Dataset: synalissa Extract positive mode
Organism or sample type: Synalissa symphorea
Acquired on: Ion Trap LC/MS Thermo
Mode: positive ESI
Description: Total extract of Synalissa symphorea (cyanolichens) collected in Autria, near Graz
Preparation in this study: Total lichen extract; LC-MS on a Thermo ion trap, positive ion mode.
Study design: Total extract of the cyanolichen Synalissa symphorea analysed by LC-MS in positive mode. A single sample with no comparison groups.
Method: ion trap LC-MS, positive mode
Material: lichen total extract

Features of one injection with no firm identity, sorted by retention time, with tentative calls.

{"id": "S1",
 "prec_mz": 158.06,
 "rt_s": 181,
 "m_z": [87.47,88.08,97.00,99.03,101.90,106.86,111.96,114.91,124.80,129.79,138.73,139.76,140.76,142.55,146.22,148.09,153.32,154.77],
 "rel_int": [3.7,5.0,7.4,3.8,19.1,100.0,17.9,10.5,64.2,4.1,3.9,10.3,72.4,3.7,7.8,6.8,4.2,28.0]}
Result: Best ion formula, uncertain: C10H8NO+. This spectrum alone may not be enough to confirm it.

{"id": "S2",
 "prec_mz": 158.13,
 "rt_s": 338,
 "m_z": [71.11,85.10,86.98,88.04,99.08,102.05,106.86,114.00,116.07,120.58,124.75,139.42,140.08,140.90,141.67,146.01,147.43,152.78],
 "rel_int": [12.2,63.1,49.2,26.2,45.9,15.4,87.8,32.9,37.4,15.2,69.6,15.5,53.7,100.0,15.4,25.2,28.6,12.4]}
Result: Best ion formula, uncertain: C7H16N3O+. This spectrum alone may not be enough to confirm it.
